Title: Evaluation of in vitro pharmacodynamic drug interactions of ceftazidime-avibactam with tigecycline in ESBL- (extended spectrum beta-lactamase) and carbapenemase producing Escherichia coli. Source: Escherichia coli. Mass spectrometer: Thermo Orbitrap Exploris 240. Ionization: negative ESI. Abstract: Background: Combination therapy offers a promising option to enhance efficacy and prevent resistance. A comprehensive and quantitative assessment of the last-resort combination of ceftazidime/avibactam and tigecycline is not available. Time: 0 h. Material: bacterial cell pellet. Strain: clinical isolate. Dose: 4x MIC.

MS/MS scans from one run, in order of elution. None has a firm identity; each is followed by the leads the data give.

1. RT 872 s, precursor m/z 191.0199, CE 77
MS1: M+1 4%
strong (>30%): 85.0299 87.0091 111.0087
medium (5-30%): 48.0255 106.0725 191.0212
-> Fragments: 111.0087 C5H3O3-, 87.0091 C3H3O3-, 85.0299 C4H5O2-. Likely Citric acid, O=C(O)CC(O)(CC(=O)O)C(=O)O or a close isomer (C6H8O7, [M-H]-). (p = 0.80).
Chance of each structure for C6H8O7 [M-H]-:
- Citric acid, O=C(O)CC(O)(CC(=O)O)C(=O)O, p=0.48
- 2-(dioxiran-3-ylmethyl)-2-hydroxybutanedioic acid, O=C(O)CC(O)(CC1OO1)C(=O)O, p=0.12
- 2-(1-hydroperoxyethenyl)-2-hydroxybutanedioic acid, C=C(OO)C(O)(CC(=O)O)C(=O)O, p=0.04
- none of these, p=0.36

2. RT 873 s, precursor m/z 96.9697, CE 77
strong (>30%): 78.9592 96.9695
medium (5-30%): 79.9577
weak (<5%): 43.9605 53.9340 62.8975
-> Losses from the precursor: H2O to 78.9592. Tentative composition CH2ClO3-. A better scan would help confirm this. (p = 0.87).
Chance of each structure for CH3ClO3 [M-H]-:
- chloromethanetriol, OC(O)(O)Cl, p=0.21
- none of these, p=0.79

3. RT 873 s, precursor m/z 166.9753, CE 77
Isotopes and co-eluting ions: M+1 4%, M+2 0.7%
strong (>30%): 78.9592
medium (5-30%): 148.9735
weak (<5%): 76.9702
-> Likely formula C3H5O6P ([M-H]-, ion C3H4O6P-). (p = 0.89).
Chance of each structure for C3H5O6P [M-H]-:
- Phosphoenolpyruvate, C=C(OP(=O)(O)O)C(=O)O, p=0.21
- phosphono prop-2-eneperoxoate, C=CC(=O)OOP(=O)(O)O, p=0.05
- phosphono 2-oxopropanoate, CC(=O)C(=O)OP(=O)(O)O, p=0.05
- none of these, p=0.69

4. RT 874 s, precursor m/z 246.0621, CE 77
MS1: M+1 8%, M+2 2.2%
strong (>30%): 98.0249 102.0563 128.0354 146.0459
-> Fragments: 146.0459 C5H8NO4-, 128.0354 C5H6NO3-, 102.0563 C4H8NO2-, 98.0249 C4H4NO2-. Likely N(2)-Succinylglutamate, O=C(O)CCC(=O)NC(CCC(=O)O)C(=O)O (C9H13NO7, [M-H]-). Class: Carboxylic acids and derivatives. (p = 0.71).
Chance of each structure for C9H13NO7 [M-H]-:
- N(2)-Succinylglutamate, O=C(O)CCC(=O)NC(CCC(=O)O)C(=O)O, p=0.71
- none of these, p=0.29

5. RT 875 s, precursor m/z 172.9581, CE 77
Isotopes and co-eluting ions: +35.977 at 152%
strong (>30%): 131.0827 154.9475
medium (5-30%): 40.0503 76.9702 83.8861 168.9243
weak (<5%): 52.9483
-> Losses from the precursor: H2O to 154.9475. Ion formula C2H5O5S2-; adduct and structure open. A better scan would help confirm this. (p = 0.92)

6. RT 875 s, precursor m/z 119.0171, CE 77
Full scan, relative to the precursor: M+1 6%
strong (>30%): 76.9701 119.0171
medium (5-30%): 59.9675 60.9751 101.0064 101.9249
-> Losses from the precursor: H2O to 101.0064, C3H6 to 76.9701. Peaks explained: 101.0064 C4H5OS-, 76.9701 CHO2S-, 60.9751 CHOS-. Tentative composition C4H7O2S-. Class: Sulfonyls. (p = 0.51)

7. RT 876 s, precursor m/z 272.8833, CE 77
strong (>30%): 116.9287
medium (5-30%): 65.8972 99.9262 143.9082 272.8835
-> Likely inorganic or metal-containing ion. (p = 0.65)

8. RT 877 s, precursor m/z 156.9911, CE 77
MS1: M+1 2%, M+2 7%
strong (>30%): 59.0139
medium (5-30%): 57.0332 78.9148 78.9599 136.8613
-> Losses from the precursor: H3PO4 to 59.0139. Formula: undetermined. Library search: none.

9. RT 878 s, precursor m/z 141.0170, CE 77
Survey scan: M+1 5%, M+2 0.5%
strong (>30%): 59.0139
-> Tentative composition C4H6NaO4-. Another ion of the same compound would help confirm this. (p = 0.90)

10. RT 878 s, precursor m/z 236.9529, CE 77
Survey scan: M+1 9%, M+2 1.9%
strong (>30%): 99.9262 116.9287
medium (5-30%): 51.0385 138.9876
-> Likely inorganic or metal-containing ion. (p = 0.80)

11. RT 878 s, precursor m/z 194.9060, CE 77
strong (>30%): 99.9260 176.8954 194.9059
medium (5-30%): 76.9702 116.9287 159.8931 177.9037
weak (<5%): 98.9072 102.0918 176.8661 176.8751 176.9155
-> Likely inorganic or metal-containing ion. (p = 0.80)

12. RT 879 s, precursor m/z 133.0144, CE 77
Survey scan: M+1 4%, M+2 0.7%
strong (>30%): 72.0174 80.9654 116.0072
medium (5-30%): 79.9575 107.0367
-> Likely formula C4H6O5 ([M-H]-, ion C4H5O5-). Some main peaks are unassigned, so the spectrum may be mixed.

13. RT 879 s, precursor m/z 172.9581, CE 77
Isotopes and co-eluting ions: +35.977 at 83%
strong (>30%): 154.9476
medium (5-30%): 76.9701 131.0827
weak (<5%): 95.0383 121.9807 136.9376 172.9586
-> Losses from the precursor: H2O to 154.9476. Ion formula C2H5O5S2-; adduct and structure open. A better scan would help confirm this. (p = 0.92)

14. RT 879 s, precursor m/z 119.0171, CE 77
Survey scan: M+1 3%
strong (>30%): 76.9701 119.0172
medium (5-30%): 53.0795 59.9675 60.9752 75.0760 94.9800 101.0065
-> Losses from the precursor: H2O to 101.0065, C3H6 to 76.9701. Fragments: 101.0065 C4H5OS-, 76.9701 CHO2S-, 60.9752 CHOS-. Tentative composition C4H7O2S-. Class: Sulfonyls. (p = 0.51)

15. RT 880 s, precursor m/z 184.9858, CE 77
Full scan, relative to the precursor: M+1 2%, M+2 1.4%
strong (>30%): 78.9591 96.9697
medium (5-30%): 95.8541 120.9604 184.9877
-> Peaks explained: 96.9697 H2O4P-, 78.9591 O3P-. Tentatively 3-phosphoglyceric acid, O=C(O)C(O)COP(=O)(O)O or a related isomer (C3H7O7P, [M-H]-). (p = 0.52).
Chance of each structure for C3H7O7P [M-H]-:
- 3-phosphoglyceric acid, O=C(O)C(O)COP(=O)(O)O, p=0.38
- 2-phosphoglyceric acid, O=C(O)C(CO)OP(=O)(O)O, p=0.22
- 1-phosphonooxyethyl hydrogen carbonate, CC(OC(=O)O)OP(=O)(O)O, p=0.03
- none of these, p=0.37

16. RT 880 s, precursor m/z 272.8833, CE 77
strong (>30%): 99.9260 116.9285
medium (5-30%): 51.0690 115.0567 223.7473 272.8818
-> Likely inorganic or metal-containing ion. (p = 0.65)

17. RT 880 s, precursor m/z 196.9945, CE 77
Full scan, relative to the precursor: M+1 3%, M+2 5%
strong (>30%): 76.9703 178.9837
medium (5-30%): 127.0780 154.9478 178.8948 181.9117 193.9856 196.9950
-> Likely inorganic or metal-containing ion. (p = 0.80)

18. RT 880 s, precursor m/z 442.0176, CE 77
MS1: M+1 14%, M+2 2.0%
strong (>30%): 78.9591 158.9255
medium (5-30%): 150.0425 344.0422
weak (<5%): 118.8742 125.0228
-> Main product ions: 150.0425 C5H4N5O-, 78.9591 O3P-. Likely Guanosine diphosphate, Nc1nc(=O)c2ncn(C3OC(COP(=O)(O)OP(=O)(O)O)C(O)C3O)c2[nH]1 (C10H15N5O11P2, [M-H]-). Class: Purine nucleotides. (p = 0.83).
Chance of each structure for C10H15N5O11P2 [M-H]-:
- Guanosine diphosphate, Nc1nc(=O)c2ncn(C3OC(COP(=O)(O)OP(=O)(O)O)C(O)C3O)c2[nH]1, p=0.83
- none of these, p=0.17

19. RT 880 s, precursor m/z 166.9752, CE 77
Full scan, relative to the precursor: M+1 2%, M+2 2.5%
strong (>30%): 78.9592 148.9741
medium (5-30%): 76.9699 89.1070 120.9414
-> Likely formula C3H5O6P ([M-H]-, ion C3H4O6P-). (p = 0.88).
Chance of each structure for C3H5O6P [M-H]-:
- Phosphoenolpyruvate, C=C(OP(=O)(O)O)C(=O)O, p=0.21
- phosphono prop-2-eneperoxoate, C=CC(=O)OOP(=O)(O)O, p=0.05
- phosphono 2-oxopropanoate, CC(=O)C(=O)OP(=O)(O)O, p=0.05
- none of these, p=0.69

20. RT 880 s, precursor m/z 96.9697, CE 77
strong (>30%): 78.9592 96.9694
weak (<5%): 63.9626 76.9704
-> Losses from the precursor: H2O to 78.9592. Tentative composition CH2ClO3-. A better scan would help confirm this. (p = 0.90).
Chance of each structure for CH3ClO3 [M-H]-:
- chloromethanetriol, OC(O)(O)Cl, p=0.22
- none of these, p=0.78

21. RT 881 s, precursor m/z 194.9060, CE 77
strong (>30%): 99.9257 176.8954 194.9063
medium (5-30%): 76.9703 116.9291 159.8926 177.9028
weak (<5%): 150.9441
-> Likely inorganic or metal-containing ion. (p = 0.80)

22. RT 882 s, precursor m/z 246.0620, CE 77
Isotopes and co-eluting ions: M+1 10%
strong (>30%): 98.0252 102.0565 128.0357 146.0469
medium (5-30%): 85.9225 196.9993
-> Assigned ions: 128.0357 C5H6NO3-, 102.0565 C4H8NO2-, 98.0252 C4H4NO2-. Likely N(2)-Succinylglutamate, O=C(O)CCC(=O)NC(CCC(=O)O)C(=O)O (C9H13NO7, [M-H]-). Class: Carboxylic acids and derivatives. (p = 0.70).
Chance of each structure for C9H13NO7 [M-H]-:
- N(2)-Succinylglutamate, O=C(O)CCC(=O)NC(CCC(=O)O)C(=O)O, p=0.70
- none of these, p=0.30
